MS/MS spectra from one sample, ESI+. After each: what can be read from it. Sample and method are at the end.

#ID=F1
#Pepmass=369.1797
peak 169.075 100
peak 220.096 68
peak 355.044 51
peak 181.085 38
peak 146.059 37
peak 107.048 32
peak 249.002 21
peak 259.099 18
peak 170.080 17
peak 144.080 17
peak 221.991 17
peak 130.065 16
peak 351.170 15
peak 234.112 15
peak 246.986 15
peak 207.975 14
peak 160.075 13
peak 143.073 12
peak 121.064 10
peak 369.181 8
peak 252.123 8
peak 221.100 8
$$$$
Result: Likely formula C21H24N2O4 ([M+H]+, ion C21H25N2O4+). Confidence 0.78. RT 368 s.
Peak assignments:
107.048 C7H7O+
121.064 C8H9O+
130.065 C9H8N+
144.080 C10H10N+
146.059 C9H8NO+
160.075 C10H10NO+
169.075 C11H9N2+
181.085 C10H13O3+
220.096 C12H14NO3+
234.112 C13H16NO3+
252.123 C13H18NO4+
351.170 C21H23N2O3+ (H2O lost)
369.181 C21H25N2O4+ (precursor)

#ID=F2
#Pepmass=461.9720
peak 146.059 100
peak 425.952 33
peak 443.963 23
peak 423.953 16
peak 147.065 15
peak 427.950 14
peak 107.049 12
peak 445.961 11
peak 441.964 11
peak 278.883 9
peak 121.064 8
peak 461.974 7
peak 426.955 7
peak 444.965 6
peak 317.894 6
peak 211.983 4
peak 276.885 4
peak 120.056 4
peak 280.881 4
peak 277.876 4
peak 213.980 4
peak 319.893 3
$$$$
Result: Reads as inorganic or metal-containing ion. Confidence 0.80. RT 370 s.

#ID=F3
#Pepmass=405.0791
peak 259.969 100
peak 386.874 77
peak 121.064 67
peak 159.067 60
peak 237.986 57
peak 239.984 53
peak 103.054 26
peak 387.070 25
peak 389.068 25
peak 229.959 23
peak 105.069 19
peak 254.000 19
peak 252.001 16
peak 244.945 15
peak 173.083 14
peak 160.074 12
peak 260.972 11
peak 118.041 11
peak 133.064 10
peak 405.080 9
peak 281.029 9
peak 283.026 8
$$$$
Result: Mass differences fit H2O to 387.070. Small ions: 105.069 C8H9+, 103.054 C8H7+. RT 361 s.

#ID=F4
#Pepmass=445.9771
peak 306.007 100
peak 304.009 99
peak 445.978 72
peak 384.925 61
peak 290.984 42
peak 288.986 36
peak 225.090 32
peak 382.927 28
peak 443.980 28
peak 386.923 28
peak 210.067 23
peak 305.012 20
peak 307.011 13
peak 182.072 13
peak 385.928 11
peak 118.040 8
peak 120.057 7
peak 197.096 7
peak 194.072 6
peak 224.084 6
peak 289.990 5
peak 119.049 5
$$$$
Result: Reads as inorganic or metal-containing ion. A better scan would help confirm this. Confidence 0.65. RT 378 s.

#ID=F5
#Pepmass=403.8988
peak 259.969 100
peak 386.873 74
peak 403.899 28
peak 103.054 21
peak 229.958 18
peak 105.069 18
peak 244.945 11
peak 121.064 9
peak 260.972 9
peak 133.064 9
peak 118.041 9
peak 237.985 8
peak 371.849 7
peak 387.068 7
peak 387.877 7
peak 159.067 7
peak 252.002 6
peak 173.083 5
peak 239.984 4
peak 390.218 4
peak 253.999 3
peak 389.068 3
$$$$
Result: Reads as inorganic or metal-containing ion. Confidence 0.80. RT 365 s.

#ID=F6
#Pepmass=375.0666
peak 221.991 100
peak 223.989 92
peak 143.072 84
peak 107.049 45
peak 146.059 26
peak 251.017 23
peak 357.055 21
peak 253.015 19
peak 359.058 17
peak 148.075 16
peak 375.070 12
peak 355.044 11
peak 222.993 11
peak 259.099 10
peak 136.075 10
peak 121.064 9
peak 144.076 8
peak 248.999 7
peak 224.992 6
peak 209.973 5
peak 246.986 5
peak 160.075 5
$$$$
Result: Best ion formula, uncertain: C18H20BrN2O2+. Confidence 0.60. RT 373 s.
Peak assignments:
107.049 C7H7O+
121.064 C8H9O+
136.075 C8H10NO+
146.059 C9H8NO+
148.075 C9H10NO+
160.075 C10H10NO+
221.991 C10H9BrN+
246.986 C11H8BrN2+
251.017 C11H12BrN2+
375.070 C18H20BrN2O2+ (precursor)

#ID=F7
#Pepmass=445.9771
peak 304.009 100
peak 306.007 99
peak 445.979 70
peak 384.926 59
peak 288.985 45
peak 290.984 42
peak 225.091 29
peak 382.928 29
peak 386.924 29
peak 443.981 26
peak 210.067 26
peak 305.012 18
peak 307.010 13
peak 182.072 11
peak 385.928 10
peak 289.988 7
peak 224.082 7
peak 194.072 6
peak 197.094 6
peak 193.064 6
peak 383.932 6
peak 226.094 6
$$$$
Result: Reads as inorganic or metal-containing ion. A better scan would help confirm this. Confidence 0.67. RT 376 s.

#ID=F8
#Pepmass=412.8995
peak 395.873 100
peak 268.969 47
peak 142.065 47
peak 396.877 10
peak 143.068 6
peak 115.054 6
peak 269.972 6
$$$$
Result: Mass differences fit NH3 to 395.873. Small ions: 142.065 C10H8N+. RT 380 s.

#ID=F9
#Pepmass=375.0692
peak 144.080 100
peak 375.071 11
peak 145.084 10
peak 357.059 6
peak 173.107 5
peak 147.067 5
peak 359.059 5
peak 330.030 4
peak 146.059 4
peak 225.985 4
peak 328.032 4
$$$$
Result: Candidate ion formulas, none certain: C12H16N4O8P+ 0.31. RT 358 s.

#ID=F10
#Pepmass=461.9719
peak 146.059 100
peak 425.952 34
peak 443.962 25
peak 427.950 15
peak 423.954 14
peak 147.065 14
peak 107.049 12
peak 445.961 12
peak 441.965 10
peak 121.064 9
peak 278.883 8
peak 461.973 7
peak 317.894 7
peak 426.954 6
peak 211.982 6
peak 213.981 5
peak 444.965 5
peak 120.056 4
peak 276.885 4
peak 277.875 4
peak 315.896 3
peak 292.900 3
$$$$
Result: Reads as inorganic or metal-containing ion. Confidence 0.80. RT 369 s.

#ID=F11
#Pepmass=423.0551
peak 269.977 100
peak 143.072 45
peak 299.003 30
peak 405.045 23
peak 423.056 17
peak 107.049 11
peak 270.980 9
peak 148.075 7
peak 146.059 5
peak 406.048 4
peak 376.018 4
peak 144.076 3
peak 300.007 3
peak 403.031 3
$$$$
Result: Candidate ion formulas, none certain: C12H16N4O11P+ 0.56; C19H14ClF2N2O5+ 0.21; C18H14F2N2O6P+ 0.21. If right, neutral C12H15N4O11P, [M+H]+. Under C12H16N4O11P+: fragment formulas: 405.045 C12H14N4O10P+, 376.018 C11H11N3O10P+, 148.075 C9H10NO+, 146.059 C9H8NO+. Mass differences fit H2O to 405.045. RT 376 s.

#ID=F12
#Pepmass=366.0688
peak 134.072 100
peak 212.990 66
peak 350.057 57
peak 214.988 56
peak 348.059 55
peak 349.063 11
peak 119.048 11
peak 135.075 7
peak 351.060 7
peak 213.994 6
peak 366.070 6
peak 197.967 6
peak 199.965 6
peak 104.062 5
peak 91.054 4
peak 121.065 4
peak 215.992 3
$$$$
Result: Best ion formula, uncertain: C20H13N3NaOS+. This ion alone may not settle the call. RT 347 s.

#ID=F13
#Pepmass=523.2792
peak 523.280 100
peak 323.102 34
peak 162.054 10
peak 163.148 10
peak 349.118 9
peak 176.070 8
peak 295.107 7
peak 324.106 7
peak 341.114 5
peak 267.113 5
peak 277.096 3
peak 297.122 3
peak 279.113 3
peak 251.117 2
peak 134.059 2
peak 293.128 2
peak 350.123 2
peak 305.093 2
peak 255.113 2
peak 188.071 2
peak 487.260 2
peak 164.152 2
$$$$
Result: Candidate ion formulas, none certain: C30H39N2O6+ 0.10. Small ions: 163.148 C12H19+. RT 381 s.

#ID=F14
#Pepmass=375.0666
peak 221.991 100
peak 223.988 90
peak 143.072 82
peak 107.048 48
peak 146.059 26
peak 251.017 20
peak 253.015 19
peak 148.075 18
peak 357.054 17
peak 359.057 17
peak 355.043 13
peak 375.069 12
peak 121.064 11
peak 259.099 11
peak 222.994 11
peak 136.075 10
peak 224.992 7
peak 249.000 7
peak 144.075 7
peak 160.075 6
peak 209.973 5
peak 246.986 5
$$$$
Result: Best ion formula, uncertain: C18H20BrN2O2+. Confidence 0.60. RT 375 s.
Peak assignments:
107.048 C7H7O+
121.064 C8H9O+
136.075 C8H10NO+
146.059 C9H8NO+
148.075 C9H10NO+
160.075 C10H10NO+
221.991 C10H9BrN+
246.986 C11H8BrN2+
251.017 C11H12BrN2+
375.069 C18H20BrN2O2+ (precursor)

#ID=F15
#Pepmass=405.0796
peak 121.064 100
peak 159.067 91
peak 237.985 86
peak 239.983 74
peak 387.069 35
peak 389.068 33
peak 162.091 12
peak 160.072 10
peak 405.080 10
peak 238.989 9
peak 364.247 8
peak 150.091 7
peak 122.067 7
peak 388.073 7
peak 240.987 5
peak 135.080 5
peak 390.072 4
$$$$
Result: Candidate ion formulas, none certain: C13H18N4O9P+ 0.16; C14H18ClN4O8+ 0.12. Mass differences fit H2O to 387.069. RT 358 s.

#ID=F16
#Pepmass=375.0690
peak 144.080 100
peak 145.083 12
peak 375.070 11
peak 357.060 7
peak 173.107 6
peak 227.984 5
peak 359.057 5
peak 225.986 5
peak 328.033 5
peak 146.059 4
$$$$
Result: Candidate ion formulas, none certain: C16H15ClF3N2O3+ 0.14; C12H16N4O8P+ 0.12. Small ions: 144.080 C10H10N+. RT 360 s.

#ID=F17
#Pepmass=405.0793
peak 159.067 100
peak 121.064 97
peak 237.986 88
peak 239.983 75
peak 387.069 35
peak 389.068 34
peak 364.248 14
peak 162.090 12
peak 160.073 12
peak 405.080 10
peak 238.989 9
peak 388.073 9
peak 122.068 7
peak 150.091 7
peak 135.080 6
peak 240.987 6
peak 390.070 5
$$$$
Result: Candidate ion formulas, none certain: C13H18N4O9P+ 0.44. Mass differences fit H2O to 387.069. RT 356 s.

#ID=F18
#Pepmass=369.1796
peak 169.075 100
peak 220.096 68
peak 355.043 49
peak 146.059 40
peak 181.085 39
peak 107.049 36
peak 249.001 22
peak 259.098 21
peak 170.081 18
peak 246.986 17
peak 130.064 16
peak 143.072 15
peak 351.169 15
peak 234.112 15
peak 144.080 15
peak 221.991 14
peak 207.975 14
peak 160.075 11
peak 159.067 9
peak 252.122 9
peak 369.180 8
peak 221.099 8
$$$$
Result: Likely formula C21H24N2O4 ([M+H]+, ion C21H25N2O4+). Confidence 0.78. RT 367 s.
Peak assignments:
107.049 C7H7O+
130.064 C9H8N+
144.080 C10H10N+
146.059 C9H8NO+
160.075 C10H10NO+
169.075 C11H9N2+
181.085 C10H13O3+
220.096 C12H14NO3+
234.112 C13H16NO3+
252.122 C13H18NO4+
259.098 C15H15O4+
351.169 C21H23N2O3+ (H2O lost)
369.180 C21H25N2O4+ (precursor)

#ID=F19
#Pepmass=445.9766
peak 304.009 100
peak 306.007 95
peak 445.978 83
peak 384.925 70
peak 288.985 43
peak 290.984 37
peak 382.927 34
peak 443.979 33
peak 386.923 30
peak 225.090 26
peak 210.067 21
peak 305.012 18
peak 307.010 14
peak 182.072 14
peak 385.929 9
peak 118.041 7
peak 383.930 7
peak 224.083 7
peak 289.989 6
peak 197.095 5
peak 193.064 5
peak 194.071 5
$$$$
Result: Reads as inorganic or metal-containing ion. A better scan would help confirm this. Confidence 0.62. RT 375 s.

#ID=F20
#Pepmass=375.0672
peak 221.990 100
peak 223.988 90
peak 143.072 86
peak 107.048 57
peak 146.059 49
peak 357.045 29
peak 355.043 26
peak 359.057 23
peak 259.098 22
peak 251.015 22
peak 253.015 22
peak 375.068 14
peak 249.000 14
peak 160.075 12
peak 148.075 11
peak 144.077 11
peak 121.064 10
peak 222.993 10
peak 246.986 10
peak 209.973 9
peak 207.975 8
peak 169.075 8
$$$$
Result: Best ion formula, uncertain: C18H20BrN2O2+. Confidence 0.60. RT 363 s.
Peak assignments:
107.048 C7H7O+
121.064 C8H9O+
146.059 C9H8NO+
148.075 C9H10NO+
160.075 C10H10NO+
169.075 C11H9N2+
207.975 C9H7BrN+
221.990 C10H9BrN+
246.986 C11H8BrN2+
249.000 C11H10BrN2+
375.068 C18H20BrN2O2+ (precursor)

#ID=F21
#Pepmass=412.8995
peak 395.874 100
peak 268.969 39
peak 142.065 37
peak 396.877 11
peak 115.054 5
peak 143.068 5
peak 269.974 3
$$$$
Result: Mass differences fit NH3 to 395.874. Small ions: 142.065 C10H8N+, 115.054 C9H7+. RT 382 s.

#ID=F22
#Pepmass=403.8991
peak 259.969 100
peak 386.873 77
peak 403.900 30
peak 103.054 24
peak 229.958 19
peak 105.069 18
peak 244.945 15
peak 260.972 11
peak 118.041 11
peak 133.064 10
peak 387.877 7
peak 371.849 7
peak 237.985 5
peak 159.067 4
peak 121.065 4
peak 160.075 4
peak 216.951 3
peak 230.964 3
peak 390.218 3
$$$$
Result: Reads as inorganic or metal-containing ion. Confidence 0.80. RT 367 s.

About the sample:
Species: Dendrilla (sponge)
Preparation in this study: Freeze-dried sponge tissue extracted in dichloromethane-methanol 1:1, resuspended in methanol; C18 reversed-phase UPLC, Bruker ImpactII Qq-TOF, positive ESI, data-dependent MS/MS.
Material: frozen sponge tissue
Setting: Solomon Islands
Extract: dichloromethane-methanol (1:1)
Method: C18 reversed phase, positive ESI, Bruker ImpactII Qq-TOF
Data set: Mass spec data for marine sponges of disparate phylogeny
Tags: Marine sponge, Natural products
